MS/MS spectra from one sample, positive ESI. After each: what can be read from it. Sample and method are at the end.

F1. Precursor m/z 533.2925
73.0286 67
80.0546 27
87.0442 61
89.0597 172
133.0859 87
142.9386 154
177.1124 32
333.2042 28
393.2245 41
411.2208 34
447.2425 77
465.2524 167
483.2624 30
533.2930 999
Ion formula probably C24H46NaO11+. This ion alone may not settle the call. RT 256 s.

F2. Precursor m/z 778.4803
79.0543 87 C6H7+
81.0336 147 C5H5O+
81.0701 72 C6H9+
87.0442 137 C4H7O2+
89.0598 610 C4H9O2+
97.1011 84 C7H13+
99.0440 77 C5H7O2+
125.0962 95 C8H13O+
133.0859 330
177.1124 76 C8H17O4+
215.1280 999 C11H19O4+
259.1535 237 C13H23O5+
303.1793 172 C15H27O6+
347.2070 81 C17H31O7+
C35H72NO17+; most likely C35H68O17 as [M+NH4]+. No structure assigned. RT 256 s.
Chance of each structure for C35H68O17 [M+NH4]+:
- O=C(O)CCCCCCCC(=O)OCCOCCOCCOCCOCCOCCOCCOCCOCCOCCOCCOCCOCCO (in silico), p=0.22
- not listed, p=0.78

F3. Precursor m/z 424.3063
93.0698 97 C7H9+
105.0698 144 C8H9+
107.0855 99 C8H11+
121.1011 113 C9H13+
145.1012 181 C11H13+
163.1117 282 C11H15O+
215.1276 134 C11H19O4+
223.1314 102
305.1352 420
335.2365 533 C24H31O+
353.2476 999 C24H33O2+
354.2507 126
365.1571 765
371.2581 800 C24H35O3+
Ion formula probably C24H42NO5+. Class: Steroids and steroid derivatives. RT 255 s.
Chance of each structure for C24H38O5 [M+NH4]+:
- 3-alpha-7-beta-12-keto, CC(CCC(=O)O)C1CCC2C3C(O)CC4CC(O)CCC4(C)C3CC(=O)C12C, p=0.21
- 7-Ketodeoxycholic acid, CC(CCC(=O)O)C1CCC2C3C(=O)CC4CC(O)CCC4(C)C3CC(O)C12C, p=0.08
- 3beta,7alpha,12alpha-Trihydroxychol-5-en-24-oic Acid, CC(CCC(=O)O)C1CCC2C3C(O)C=C4CC(O)CCC4(C)C3CC(O)C12C, p=0.03
- not listed, p=0.68

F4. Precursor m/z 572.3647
73.0286 37
81.0700 22
87.0441 32
89.0597 249 C4H9O2+
121.1011 45 C9H13+
133.0859 128
139.1117 46 C9H15O+
177.1121 34
211.1326 20
229.1434 999 C12H21O4+
230.1467 56
273.1692 116 C14H25O5+
317.1955 77
361.2222 34
Tentatively O=C(CCCCCCCCC(=O)OCCOCCOCCOCCO)OCCOCCOCCOCCO (C26H50O12, [M+NH4]+). RT 259 s.
Chance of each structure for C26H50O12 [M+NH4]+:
- O=C(CCCCCCCCC(=O)OCCOCCOCCOCCO)OCCOCCOCCOCCO, p=0.67
- not listed, p=0.33

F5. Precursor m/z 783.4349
79.0544 152 C6H7+
81.0337 313 C5H5O+
81.0700 117 C6H9+
83.0493 190 C5H7O+
87.0448 116 C4H7O2+
89.0597 310 C4H9O2+
91.0542 130 C7H7+
93.0700 115 C7H9+
95.0492 140 C6H7O+
95.0855 115 C7H11+
105.0698 158 C8H9+
131.0854 140 C10H11+
133.0856 139
783.4354 999 C35H68NaO17+ (precursor)
C35H68NaO17+; most likely C35H68O17 as [M+Na]+. No structure assigned. This ion alone may not settle the call. RT 255 s.

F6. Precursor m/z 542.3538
67.0546 35
73.0286 52 C3H5O2+
87.0441 26
89.0597 145 C4H9O2+
103.0389 27
109.1012 59 C8H13+
133.0859 73
199.1328 999 C11H19O3+
200.1362 51
229.1434 313 C12H21O4+
243.1589 23
C25H52NO11+; most likely C25H48O11 as [M+NH4]+. No structure assigned. RT 258 s.

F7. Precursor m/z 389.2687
89.0597 494
95.0855 238 C7H11+
107.0855 212 C8H11+
119.0856 197 C9H11+
121.0753 190
133.0860 276
133.1010 175
145.1012 202 C11H13+
159.1170 227 C12H15+
211.1486 220 C16H19+
301.1543 258
335.2368 605 C24H31O+
353.2476 999 C24H33O2+
371.2588 926 C24H35O3+
Likely CC(CCC(=O)O)C1CCC2C3C(O)C(O)C4CC(O)CCC4(C)C3CC(O)C12C or a close isomer (C24H40O6, [M+H-2H2O]+). RT 256 s.
Chance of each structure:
- 3beta,7alpha,12alpha-Trihydroxychol-5-en-24-oic Acid, CC(CCC(=O)O)C1CCC2C3C(O)C=C4CC(O)CCC4(C)C3CC(O)C12C as [M+H-H2O]+, p=0.11
- CC(CCC(=O)O)C1CCC2C3C(O)C(O)C4CC(O)CCC4(C)C3CC(O)C12C as [M+H-2H2O]+, p=0.05
- CC(CCC(=O)O)C1CCC2C3C(=O)C(O)C4CC(O)CCC4(C)C3CCC12C as [M+H-H2O]+, p=0.04
- not listed, p=0.80

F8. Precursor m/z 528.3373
73.0287 42 C3H5O2+
81.0701 50 C6H9+
87.0441 56 C4H7O2+
89.0597 237 C4H9O2+
118.0863 42
121.1012 54 C9H13+
133.0859 113
139.1117 42 C9H15O+
229.1435 999 C12H21O4+
230.1475 48
273.1692 92 C14H25O5+
317.1955 66
412.2239 44
493.3009 40
C24H50NO11+; most likely C24H46O11 as [M+NH4]+. No structure assigned. RT 257 s.
Chance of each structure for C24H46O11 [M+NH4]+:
- O=C(O)CCCCCCCCC(=O)OCCOCCOCCOCCOCCOCCOCCO (in silico), p=0.10
- O=C(CCCCCCCCC(=O)OCCOCCOCCOCCO)OCCOCCOCCO (in silico), p=0.04
- not listed, p=0.86

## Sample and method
Organism: Homo sapiens
Instrument: Q Exactive
Study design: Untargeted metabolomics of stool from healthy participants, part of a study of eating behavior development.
Material: stool
Clinical group: healthy
Method: C18 RP-UHPLC, Q Exactive, positive mode
Extract: ethanol-water (9:1)
Title: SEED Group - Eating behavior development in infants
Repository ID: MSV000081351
